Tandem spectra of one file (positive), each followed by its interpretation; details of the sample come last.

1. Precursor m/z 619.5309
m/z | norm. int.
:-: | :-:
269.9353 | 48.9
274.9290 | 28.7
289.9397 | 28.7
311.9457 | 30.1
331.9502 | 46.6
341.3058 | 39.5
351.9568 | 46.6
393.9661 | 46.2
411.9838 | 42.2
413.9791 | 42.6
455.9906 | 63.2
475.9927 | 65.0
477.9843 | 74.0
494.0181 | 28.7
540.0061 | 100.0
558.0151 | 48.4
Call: Ion formula probably C39H71O5+. Some main peaks are unassigned, so the spectrum may be mixed. It comes off at 9.0 min.

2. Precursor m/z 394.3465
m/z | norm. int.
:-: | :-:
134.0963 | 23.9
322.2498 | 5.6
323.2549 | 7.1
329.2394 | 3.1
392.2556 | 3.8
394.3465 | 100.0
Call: Likely DODPA, CC(C)(C)CC(C)(C)c1ccc(Nc2ccc(C(C)(C)CC(C)(C)C)cc2)cc1 (C28H43N, [M+H]+). Class: Benzene and substituted derivatives. Estimated probability 0.81. It comes off at 11.0 min.
Peak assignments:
- m/z 134.0963 C9H12N+
- m/z 394.3465 precursor
Possible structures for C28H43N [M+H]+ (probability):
- 0.81 DODPA, CC(C)(C)CC(C)(C)c1ccc(Nc2ccc(C(C)(C)CC(C)(C)C)cc2)cc1
- 0.06 CCC(C)CC(C)(C)c1ccc(Nc2ccc(C(C)(C)CC(C)(C)C)cc2)cc1
- 0.13 none of these

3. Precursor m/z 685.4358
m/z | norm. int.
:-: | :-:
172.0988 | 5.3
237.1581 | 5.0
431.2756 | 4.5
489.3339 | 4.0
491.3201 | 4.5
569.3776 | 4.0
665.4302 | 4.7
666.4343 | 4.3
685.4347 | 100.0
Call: Ion formula probably C42H63NaO4P+. This ion alone may not settle the call. It comes off at 11.1 min.

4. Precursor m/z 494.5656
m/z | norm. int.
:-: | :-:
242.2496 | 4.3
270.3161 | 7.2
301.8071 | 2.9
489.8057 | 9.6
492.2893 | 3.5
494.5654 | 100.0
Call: Ion formula probably C34H72N+. It comes off at 10.9 min.

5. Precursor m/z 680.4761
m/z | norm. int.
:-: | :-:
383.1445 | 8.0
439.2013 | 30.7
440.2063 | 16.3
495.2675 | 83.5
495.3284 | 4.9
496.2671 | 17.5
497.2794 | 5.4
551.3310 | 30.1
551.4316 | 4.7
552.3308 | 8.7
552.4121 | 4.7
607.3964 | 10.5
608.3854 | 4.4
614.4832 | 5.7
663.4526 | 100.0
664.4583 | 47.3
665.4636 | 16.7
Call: Likely Tris(2,4-di-tert-butylphenyl)phosphate, CC(C)(C)c1ccc(OP(=O)(Oc2ccc(C(C)(C)C)cc2C(C)(C)C)Oc2ccc(C(C)(C)C)cc2C(C)(C)C)c(C(C)(C)C)c1 (C42H63O4P, [M+NH4]+). Class: Organic phosphoric acids and derivatives. Estimated probability 0.83. It comes off at 11.2 min.
Peak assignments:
- m/z 439.2013 C26H32O4P+
- m/z 495.2675 C30H40O4P+
- m/z 497.2794 C30H42O4P+
- m/z 551.3310 C34H48O4P+
- m/z 608.3854 C37H55NO4P+ (loss of C5H12)
- m/z 663.4526 C42H64O4P+ (loss of NH3)
Possible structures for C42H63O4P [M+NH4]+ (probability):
- 0.83 Tris(2,4-di-tert-butylphenyl)phosphate, CC(C)(C)c1ccc(OP(=O)(Oc2ccc(C(C)(C)C)cc2C(C)(C)C)Oc2ccc(C(C)(C)C)cc2C(C)(C)C)c(C(C)(C)C)c1
- 0.17 none of these

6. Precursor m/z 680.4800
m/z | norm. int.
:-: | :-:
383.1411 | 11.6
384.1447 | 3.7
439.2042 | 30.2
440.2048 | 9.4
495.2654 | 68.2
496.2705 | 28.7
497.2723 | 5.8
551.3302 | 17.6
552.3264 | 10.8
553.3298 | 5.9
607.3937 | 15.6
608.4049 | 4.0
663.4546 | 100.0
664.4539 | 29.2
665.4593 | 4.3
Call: Likely Tris(2,4-di-tert-butylphenyl)phosphate, CC(C)(C)c1ccc(OP(=O)(Oc2ccc(C(C)(C)C)cc2C(C)(C)C)Oc2ccc(C(C)(C)C)cc2C(C)(C)C)c(C(C)(C)C)c1 (C42H63O4P, [M+NH4]+). Class: Organic phosphoric acids and derivatives. Estimated probability 0.84. It comes off at 11.2 min.
Peak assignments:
- m/z 383.1411 C22H24O4P+
- m/z 439.2042 C26H32O4P+
- m/z 495.2654 C30H40O4P+
- m/z 551.3302 C34H48O4P+
- m/z 552.3264 C33H47NO4P+
- m/z 607.3937 C38H56O4P+ (loss of C4H11N)
- m/z 663.4546 C42H64O4P+ (loss of NH3)
Possible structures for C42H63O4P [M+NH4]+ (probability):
- 0.84 Tris(2,4-di-tert-butylphenyl)phosphate, CC(C)(C)c1ccc(OP(=O)(Oc2ccc(C(C)(C)C)cc2C(C)(C)C)Oc2ccc(C(C)(C)C)cc2C(C)(C)C)c(C(C)(C)C)c1
- 0.16 none of these

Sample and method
Mass spectrometer: maXis
Study design: A library of fractions from cyanobacterial collections was profiled by LC-MS/MS for natural product discovery on plates 32, 33 and 34. Runs are fractions of different collections plus solvent blanks; no experimental groups are compared.
Run type: blank
Study: Cyanobacteria Plate 32 33 34
